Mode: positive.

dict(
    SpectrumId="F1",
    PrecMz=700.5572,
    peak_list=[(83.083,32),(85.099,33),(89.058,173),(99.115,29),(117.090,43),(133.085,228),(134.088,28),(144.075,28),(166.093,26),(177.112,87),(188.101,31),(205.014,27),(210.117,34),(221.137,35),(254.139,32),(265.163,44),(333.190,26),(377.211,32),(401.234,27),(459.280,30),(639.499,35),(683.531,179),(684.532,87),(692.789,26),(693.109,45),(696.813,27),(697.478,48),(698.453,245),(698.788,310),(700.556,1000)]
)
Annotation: Best ion formula, uncertain: C36H78NO11+. Eluted at 7.7 min.

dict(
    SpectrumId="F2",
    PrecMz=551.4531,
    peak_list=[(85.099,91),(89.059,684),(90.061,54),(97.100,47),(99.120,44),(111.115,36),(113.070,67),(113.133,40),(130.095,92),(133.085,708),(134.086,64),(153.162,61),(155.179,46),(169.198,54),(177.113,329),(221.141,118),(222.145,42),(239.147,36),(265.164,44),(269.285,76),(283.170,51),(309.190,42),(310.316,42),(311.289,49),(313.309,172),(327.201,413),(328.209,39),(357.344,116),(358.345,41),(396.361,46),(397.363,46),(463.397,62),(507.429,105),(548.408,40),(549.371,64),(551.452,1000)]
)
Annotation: Ion formula C30H63O8+; adduct and structure open. A better scan would help confirm this. Eluted at 7.7 min.

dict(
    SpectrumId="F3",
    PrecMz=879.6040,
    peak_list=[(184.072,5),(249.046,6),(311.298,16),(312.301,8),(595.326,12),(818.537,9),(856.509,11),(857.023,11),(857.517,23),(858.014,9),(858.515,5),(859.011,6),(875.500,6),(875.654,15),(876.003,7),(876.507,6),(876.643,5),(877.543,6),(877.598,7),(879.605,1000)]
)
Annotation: Best ion formula, uncertain: C44H88NaO15+. This ion alone may not settle the call. Eluted at 7.8 min.

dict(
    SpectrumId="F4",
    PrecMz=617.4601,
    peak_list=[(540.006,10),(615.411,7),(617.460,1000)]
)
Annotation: Best ion formula, uncertain: C32H66NaO9+. This ion alone may not settle the call. Eluted at 7.7 min.

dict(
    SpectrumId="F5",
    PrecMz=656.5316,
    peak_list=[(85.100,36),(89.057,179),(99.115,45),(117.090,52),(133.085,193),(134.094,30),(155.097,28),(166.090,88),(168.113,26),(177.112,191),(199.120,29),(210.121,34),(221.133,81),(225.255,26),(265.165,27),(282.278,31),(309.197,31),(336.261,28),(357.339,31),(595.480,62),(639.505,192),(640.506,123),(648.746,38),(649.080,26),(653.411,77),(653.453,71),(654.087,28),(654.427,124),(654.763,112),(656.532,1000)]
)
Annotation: Best ion formula, uncertain: C34H74NO10+. A better scan would help confirm this. Eluted at 7.7 min.

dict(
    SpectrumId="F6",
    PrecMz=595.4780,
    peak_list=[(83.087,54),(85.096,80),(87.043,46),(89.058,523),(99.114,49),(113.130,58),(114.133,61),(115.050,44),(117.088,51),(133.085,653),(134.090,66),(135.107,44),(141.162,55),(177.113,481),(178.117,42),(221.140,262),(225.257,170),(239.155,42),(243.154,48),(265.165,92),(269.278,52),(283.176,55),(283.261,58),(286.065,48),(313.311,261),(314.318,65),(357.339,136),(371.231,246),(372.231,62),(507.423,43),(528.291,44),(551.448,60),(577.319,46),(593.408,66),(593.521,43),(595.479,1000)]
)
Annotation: Ion C32H67O9+, likely [M+H]+ of C32H66O9; structure open. A better scan would help confirm this. Confidence 0.77. Eluted at 7.7 min.
Peaks:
- m/z 87.043 C4H7O2+
- m/z 225.257 C16H33+
- m/z 265.165 C12H25O6+
- m/z 313.311 C20H41O2+
- m/z 507.423 C28H59O7+ (loss of C4H8O2)
- m/z 595.479 precursor
Chance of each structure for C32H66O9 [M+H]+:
- 31% CCCCCCCCCCCCCCCCOCCOCCOCCOCCOCCOCCOCCOCCO
- 69% not listed

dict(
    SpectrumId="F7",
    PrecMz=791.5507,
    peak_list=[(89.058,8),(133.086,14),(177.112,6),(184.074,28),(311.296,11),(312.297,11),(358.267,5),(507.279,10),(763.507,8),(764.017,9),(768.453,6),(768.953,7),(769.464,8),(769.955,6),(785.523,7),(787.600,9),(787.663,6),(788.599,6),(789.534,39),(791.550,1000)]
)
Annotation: Best ion formula, uncertain: C41H80N2O10P+. A better scan would help confirm this. Eluted at 7.9 min.

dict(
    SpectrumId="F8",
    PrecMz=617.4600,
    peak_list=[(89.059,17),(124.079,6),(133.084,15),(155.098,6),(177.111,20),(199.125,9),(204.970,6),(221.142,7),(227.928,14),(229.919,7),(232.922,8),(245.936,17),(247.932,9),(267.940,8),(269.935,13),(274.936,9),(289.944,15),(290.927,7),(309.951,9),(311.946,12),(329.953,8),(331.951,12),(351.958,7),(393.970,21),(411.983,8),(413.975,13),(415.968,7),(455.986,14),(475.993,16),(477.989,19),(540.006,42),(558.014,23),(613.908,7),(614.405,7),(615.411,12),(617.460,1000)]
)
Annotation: Ion formula C32H66NaO9+; adduct and structure open. This ion alone may not settle the call. Eluted at 7.7 min.

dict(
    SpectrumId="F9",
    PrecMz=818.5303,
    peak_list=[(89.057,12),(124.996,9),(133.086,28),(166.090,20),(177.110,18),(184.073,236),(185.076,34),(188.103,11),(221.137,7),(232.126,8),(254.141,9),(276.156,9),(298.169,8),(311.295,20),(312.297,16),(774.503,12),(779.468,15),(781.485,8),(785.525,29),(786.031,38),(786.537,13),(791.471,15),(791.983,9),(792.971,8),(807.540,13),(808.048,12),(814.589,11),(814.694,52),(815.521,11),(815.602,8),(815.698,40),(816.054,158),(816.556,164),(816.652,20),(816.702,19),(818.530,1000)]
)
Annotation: Best ion formula, uncertain: C46H77NO9P+. A better scan would help confirm this. Eluted at 7.9 min.

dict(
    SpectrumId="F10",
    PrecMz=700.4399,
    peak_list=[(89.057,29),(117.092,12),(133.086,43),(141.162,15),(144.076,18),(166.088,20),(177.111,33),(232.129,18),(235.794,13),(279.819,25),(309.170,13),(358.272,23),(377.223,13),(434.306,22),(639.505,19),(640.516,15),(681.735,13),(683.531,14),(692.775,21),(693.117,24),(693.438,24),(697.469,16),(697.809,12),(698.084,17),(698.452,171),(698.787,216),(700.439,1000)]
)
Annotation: Small ions: 144.076 C5H10N3O2+, 133.086 C6H13O3+. No confident formula. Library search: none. Eluted at 7.7 min.

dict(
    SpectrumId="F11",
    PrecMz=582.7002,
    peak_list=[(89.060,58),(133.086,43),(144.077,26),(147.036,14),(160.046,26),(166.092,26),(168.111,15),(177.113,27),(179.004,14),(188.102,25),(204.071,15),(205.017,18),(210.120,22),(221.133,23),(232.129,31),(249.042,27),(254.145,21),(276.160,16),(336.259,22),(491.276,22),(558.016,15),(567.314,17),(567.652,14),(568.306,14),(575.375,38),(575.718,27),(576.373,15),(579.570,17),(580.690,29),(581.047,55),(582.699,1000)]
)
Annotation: Small ions: 133.086 C6H13O3+, 89.060 C4H9O2+. No confident formula. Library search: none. Eluted at 7.8 min.

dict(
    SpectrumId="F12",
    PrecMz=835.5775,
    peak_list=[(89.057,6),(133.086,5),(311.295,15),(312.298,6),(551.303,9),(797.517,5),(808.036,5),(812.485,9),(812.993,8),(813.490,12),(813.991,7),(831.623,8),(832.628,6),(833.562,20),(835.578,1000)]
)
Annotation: Best ion formula, uncertain: C42H84NaO14+. This ion alone may not settle the call. Eluted at 7.9 min.

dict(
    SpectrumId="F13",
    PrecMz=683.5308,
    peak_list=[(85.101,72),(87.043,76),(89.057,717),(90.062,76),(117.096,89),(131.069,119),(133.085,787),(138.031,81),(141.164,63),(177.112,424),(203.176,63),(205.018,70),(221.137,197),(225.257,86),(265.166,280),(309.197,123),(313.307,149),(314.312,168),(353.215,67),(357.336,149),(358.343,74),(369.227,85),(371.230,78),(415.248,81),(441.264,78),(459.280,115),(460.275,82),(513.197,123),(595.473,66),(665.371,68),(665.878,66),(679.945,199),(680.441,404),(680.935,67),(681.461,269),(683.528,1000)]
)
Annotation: Best ion formula, uncertain: C36H75O11+. A better scan would help confirm this. Eluted at 7.7 min.

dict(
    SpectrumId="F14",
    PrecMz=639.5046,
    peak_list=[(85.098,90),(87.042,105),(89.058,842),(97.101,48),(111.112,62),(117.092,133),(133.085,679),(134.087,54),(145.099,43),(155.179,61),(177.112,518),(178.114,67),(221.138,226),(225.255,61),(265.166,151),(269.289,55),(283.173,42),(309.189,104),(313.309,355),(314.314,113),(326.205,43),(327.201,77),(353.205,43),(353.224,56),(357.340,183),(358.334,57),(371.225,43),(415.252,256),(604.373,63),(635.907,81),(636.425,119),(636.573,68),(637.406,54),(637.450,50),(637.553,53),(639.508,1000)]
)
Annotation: Small ions: 155.179 C11H23+, 97.101 C7H13+. No confident formula. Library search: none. Eluted at 7.7 min.

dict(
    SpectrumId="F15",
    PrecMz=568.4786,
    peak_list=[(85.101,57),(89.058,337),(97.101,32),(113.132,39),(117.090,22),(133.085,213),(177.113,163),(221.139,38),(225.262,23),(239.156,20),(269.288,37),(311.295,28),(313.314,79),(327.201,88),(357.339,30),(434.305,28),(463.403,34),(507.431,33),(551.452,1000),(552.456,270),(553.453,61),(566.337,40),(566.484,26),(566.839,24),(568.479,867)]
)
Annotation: Tentatively CCCCCCCCCCCCCCCCOCCOCCOCCOCCOCCOCCOCCO or a related isomer (C30H62O8, [M+NH4]+). Likely class: Organooxygen compounds. Confidence 0.65. Eluted at 7.7 min.
Peaks:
- m/z 85.101 C6H13+
- m/z 327.201 C14H31O8+
- m/z 551.452 C30H63O8+ (loss of NH3)
- m/z 568.479 precursor
Chance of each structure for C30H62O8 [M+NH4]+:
- 65% CCCCCCCCCCCCCCCCOCCOCCOCCOCCOCCOCCOCCO
- 35% not listed
